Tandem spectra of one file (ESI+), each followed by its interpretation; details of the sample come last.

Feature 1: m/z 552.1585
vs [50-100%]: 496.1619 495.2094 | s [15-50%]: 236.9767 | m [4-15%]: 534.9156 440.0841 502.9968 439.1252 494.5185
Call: Reads as siloxane background ion. This scan alone may not settle the call. Confidence 0.93. RT 901 s.

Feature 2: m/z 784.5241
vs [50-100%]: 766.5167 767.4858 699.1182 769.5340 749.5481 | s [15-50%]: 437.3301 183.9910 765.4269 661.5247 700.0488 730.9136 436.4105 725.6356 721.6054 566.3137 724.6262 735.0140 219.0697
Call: Ion formula probably C48H70N3O6+. Another ion of the same compound would help confirm this. RT 846 s.

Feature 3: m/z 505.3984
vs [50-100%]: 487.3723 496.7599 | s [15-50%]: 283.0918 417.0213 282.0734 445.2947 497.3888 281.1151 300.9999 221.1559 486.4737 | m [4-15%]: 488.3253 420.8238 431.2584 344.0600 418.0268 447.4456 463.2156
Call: Ion formula probably C30H53N2O4+. This scan alone may not settle the call. Much of the strong signal is not assigned to this ion. RT 917 s.

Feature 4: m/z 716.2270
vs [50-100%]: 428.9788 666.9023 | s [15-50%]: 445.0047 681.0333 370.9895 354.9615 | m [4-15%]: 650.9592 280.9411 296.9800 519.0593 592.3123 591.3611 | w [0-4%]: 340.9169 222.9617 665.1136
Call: Reads as siloxane background ion. This scan alone may not settle the call. Confidence 0.93. RT 900 s.

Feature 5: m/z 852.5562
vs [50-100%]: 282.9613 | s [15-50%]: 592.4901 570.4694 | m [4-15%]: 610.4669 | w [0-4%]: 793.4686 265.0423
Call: Ion formula probably C43H83NO13P+. Another ion of the same compound would help confirm this. RT 930 s.

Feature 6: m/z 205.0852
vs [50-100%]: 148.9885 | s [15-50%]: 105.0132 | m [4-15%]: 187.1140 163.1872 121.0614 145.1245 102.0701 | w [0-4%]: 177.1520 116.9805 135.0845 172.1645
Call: Ion formula probably C12H13O3+. This scan alone may not settle the call. Much of the strong signal is not assigned to this ion. RT 868 s.

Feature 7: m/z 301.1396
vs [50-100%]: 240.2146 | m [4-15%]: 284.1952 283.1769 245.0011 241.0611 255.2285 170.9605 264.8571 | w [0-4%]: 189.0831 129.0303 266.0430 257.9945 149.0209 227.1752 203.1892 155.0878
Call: The ion is C16H22NaO4+. Another ion of the same compound would help confirm this. RT 911 s.

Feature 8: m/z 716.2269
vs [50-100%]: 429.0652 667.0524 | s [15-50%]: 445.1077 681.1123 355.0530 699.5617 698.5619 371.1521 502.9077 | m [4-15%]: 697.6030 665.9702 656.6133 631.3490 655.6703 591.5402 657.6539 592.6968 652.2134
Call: Reads as siloxane background ion. This scan alone may not settle the call. Confidence 0.93. RT 920 s.

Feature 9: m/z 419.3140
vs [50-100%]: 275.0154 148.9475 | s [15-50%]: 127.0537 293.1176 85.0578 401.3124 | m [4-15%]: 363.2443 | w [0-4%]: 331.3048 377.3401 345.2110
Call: The ion is C26H43O4+. This scan alone may not settle the call. Much of the strong signal is not assigned to this ion. RT 872 s.

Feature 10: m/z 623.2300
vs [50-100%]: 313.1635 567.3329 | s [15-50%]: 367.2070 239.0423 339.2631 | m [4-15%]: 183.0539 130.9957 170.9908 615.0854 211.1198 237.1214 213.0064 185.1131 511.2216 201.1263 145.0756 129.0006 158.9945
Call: Fragments with one fitting formula: 145.0756 C9H9N2+. Formula: undetermined. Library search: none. RT 867 s.

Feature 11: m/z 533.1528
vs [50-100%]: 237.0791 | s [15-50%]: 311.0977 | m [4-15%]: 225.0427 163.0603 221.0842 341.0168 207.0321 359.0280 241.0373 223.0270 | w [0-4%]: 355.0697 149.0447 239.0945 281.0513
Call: Ranked ion formulas (unconfirmed): C20H29N4O11S+ (score 0.31, explains 100%). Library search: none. RT 856 s.

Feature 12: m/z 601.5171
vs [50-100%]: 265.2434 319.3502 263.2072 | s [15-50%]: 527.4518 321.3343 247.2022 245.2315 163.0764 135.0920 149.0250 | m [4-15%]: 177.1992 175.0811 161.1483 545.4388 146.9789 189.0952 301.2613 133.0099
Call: Ion formula probably C39H69O4+. This scan alone may not settle the call. Much of the strong signal is not assigned to this ion. RT 918 s.

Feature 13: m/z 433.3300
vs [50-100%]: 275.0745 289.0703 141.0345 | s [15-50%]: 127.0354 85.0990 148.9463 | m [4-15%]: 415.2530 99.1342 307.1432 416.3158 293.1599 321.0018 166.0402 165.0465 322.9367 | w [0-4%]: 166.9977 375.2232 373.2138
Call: Ion formula probably C27H45O4+. This scan alone may not settle the call. Much of the strong signal is not assigned to this ion. RT 889 s.

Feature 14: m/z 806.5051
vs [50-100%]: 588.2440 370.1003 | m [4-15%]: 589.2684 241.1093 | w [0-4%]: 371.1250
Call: Ion formula probably C48H69N3NaO6+. This scan alone may not settle the call. Much of the strong signal is not assigned to this ion. RT 852 s.

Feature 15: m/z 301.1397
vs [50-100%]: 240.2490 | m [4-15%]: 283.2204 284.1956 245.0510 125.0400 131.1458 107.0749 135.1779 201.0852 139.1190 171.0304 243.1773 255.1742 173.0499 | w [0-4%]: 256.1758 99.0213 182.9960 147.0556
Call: Ion formula probably C16H22NaO4+. This scan alone may not settle the call. RT 944 s.

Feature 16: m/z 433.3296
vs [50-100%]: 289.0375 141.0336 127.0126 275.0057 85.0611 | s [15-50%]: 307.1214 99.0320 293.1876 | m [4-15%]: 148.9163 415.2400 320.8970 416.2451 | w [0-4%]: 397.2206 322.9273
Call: Ion formula probably C27H45O4+. This scan alone may not settle the call. Much of the strong signal is not assigned to this ion. RT 864 s.

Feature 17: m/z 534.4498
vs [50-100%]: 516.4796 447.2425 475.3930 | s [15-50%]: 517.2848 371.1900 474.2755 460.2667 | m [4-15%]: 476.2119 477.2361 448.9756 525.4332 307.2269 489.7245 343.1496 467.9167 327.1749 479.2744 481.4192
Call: Ion formula probably C33H60NO4+. This scan alone may not settle the call. Much of the strong signal is not assigned to this ion. RT 912 s.

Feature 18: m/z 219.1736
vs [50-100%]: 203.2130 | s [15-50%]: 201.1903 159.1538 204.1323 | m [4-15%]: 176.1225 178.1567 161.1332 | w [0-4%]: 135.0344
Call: Ion formula probably C15H23O+. This scan alone may not settle the call. Much of the strong signal is not assigned to this ion. RT 854 s.

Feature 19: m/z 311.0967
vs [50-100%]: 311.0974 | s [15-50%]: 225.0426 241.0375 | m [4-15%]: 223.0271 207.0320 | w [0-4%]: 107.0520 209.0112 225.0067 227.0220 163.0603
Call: Reads as siloxane background ion. Confidence 0.95. RT 858 s.

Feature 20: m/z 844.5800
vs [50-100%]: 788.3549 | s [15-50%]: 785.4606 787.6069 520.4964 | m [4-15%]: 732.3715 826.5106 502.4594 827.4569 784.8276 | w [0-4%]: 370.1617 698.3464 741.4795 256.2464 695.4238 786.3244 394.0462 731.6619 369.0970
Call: Ion formula probably C49H83NO8P+. This scan alone may not settle the call. Much of the strong signal is not assigned to this ion. RT 845 s.

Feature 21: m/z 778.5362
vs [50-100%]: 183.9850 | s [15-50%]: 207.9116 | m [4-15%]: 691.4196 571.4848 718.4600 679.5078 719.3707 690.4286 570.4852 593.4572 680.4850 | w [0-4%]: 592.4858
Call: Ion formula probably C44H77NO8P+. This scan alone may not settle the call. Much of the strong signal is not assigned to this ion. RT 941 s.

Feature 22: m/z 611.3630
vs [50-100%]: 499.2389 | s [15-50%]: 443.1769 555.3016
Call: Ion formula probably C40H52O3P+. Likely class: Benzene and substituted derivatives. Confidence 0.66. RT 942 s.
Structure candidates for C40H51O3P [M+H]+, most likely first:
CC(C)(C)c1ccc(OP(Oc2ccc(-c3ccccc3)cc2)Oc2ccc(C(C)(C)C)cc2C(C)(C)C)c(C(C)(C)C)c1 (in silico), p=10%
something else, p=90%
Peak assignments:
m/z 443.1769 C28H28O3P+
m/z 499.2389 C32H36O3P+
m/z 555.3016 C36H44O3P+ (loss of C4H8)

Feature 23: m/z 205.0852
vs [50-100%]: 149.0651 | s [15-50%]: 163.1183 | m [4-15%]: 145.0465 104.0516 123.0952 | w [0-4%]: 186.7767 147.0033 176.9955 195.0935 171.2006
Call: Ion formula probably C12H13O3+. This scan alone may not settle the call. Much of the strong signal is not assigned to this ion. RT 911 s.

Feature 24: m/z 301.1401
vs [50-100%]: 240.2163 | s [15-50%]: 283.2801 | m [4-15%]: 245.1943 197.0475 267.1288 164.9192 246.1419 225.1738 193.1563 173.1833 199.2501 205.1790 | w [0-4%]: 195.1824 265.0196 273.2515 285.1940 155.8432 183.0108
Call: Ion formula probably C16H22NaO4+. This scan alone may not settle the call. RT 878 s.

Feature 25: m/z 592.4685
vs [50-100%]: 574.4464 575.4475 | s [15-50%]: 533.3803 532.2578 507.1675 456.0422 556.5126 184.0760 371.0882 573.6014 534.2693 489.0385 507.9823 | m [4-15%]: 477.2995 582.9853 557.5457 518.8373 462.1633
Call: The ion is C32H67NO6P+. This scan alone may not settle the call. RT 874 s.

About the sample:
Organism: Homo sapiens
Mass spectrometer: LTQ Velos ETD
Study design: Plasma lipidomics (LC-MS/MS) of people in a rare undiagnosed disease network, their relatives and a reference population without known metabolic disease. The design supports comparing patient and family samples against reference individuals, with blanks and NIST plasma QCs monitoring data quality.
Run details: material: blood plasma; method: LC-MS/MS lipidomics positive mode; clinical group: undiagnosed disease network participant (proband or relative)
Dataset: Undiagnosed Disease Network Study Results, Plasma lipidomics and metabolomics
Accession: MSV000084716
